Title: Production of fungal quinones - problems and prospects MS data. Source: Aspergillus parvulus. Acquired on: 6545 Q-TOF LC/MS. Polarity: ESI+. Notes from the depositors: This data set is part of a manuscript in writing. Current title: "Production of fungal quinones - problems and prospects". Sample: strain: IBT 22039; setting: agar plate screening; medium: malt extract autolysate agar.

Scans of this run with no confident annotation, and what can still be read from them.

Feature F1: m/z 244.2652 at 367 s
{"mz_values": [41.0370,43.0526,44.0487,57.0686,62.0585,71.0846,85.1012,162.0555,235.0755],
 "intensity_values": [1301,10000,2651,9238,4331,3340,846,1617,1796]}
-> Ion formula C15H34NO+; adduct and structure open. This scan alone may not settle the call. Much of the strong signal is not assigned to this ion.

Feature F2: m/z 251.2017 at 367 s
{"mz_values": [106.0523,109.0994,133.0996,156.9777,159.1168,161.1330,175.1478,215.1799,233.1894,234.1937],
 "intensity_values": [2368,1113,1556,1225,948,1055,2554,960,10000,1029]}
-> C16H27O2+; most likely C16H26O2 as [M+H]+. No structure assigned.
Assigned peaks: 133.0996 = C10H13+ | 175.1478 = C13H19+ | 233.1894 = C16H25O+

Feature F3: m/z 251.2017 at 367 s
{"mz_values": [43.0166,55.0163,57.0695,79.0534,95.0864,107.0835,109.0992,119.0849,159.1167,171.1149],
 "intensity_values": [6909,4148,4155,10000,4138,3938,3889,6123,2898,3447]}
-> Tentatively the lipid FA 16:3 (C16H26O2, [M+H]+).
Assigned peaks: 43.0166 = C2H3O+ | 57.0695 = C4H9+ | 79.0534 = C6H7+ | 119.0849 = C9H11+ | 171.1149 = C13H15+

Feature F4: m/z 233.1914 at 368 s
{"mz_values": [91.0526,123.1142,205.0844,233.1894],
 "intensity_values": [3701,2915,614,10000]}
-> Ion formula C16H25O+; adduct and structure open. This scan alone may not settle the call.
Chance of each structure for C16H24O [M+H]+: 0.29 1-(2,6,6-Trimethyl-2-cyclohexen-1-yl)-1,6-heptadien-3-one, C=CCCC(=O)C=CC1C(C)=CCCC1(C)C | 0.03 6,6,8-trimethyltetracyclo[8.2.1.02,9.03,8]tridecan-4-one, CC1(C)CC(=O)C2C3C4CCC(C4)C3C2(C)C1 | 0.68 other
Assigned peaks: 91.0526 = C7H7+ | 233.1894 = precursor

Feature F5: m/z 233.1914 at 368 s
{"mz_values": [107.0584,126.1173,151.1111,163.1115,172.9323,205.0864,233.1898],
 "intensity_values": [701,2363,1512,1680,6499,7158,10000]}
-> Tentative composition C16H25O+. This scan alone may not settle the call. Much of the strong signal is not assigned to this ion.

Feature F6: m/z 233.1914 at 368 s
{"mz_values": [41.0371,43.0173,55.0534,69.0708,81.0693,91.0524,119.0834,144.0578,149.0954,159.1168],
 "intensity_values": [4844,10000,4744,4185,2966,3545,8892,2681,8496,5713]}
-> Tentative composition C16H25O+.

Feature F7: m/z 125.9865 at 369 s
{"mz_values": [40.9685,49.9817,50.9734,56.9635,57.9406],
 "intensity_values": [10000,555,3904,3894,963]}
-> Likely inorganic or metal-containing ion.

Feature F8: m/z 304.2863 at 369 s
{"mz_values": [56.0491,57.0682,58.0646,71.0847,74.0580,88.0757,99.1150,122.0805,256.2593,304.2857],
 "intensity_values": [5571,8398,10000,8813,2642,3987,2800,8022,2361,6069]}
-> Low-mass fragments fit 88.0757 C4H10NO+, 71.0847 C5H11+, 58.0646 C3H8N+, 56.0491 C3H6N+.

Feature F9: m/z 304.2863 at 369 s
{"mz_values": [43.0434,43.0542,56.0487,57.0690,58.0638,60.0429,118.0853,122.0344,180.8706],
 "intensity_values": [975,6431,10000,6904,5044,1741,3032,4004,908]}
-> C17H38NO3+; most likely C17H37NO3 as [M+H]+. No structure assigned.
Chance of each structure for C17H37NO3 [M+H]+: 0.46 3-[2-(2-decoxyethoxy)ethoxy]propan-1-amine, CCCCCCCCCCOCCOCCOCCCN | 0.54 other
Assigned peaks: 43.0542 = C3H7+ | 56.0487 = C3H6N+ | 57.0690 = C4H9+ | 58.0638 = C3H8N+ | 118.0853 = C5H12NO2+

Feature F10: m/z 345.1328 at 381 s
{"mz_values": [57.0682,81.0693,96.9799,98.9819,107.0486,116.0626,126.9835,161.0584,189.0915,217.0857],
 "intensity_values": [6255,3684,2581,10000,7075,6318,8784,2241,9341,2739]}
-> Tentative composition C17H22NaO6+. This scan alone may not settle the call.

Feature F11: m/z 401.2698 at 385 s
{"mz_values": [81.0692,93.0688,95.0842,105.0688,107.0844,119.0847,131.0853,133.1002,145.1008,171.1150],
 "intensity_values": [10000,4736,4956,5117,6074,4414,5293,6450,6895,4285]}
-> Tentative composition C25H37O4+.
Assigned peaks: 81.0692 = C6H9+ | 93.0688 = C7H9+ | 95.0842 = C7H11+ | 105.0688 = C8H9+ | 107.0844 = C8H11+ | 119.0847 = C9H11+ | 131.0853 = C10H11+ | 133.1002 = C10H13+ | 145.1008 = C11H13+ | 171.1150 = C13H15+

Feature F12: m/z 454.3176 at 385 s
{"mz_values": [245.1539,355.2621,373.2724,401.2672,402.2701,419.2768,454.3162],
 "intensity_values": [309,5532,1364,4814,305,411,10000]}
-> C25H44NO6+; most likely C25H40O6 as [M+NH4]+. No structure assigned.
Assigned peaks: 355.2621 = C24H35O2+ | 373.2724 = C24H37O3+ | 401.2672 = C25H37O4+ | 419.2768 = C25H39O5+ | 454.3162 = precursor

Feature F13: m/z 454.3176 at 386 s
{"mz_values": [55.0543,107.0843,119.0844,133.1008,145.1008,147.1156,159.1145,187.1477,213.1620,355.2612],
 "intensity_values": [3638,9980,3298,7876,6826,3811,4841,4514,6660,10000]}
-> Tentative composition C25H44NO6+.
Assigned peaks: 55.0543 = C4H7+ | 107.0843 = C8H11+ | 119.0844 = C9H11+ | 133.1008 = C10H13+ | 145.1008 = C11H13+ | 147.1156 = C11H15+ | 187.1477 = C14H19+ | 213.1620 = C16H21+ | 355.2612 = C24H35O2+

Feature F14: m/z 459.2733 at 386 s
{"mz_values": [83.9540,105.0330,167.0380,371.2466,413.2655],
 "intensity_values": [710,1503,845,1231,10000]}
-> Tentative composition C25H40NaO6+.
Assigned peaks: 105.0330 = C7H5O+ | 413.2655 = C24H38NaO4+

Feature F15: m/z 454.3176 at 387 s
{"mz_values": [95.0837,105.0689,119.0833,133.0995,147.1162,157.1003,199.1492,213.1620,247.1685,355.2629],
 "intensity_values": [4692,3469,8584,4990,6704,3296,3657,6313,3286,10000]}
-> C25H44NO6+; most likely C25H40O6 as [M+NH4]+. No structure assigned.
Assigned peaks: 105.0689 = C8H9+ | 133.0995 = C10H13+ | 147.1162 = C11H15+ | 157.1003 = C12H13+ | 213.1620 = C16H21+ | 247.1685 = C16H23O2+
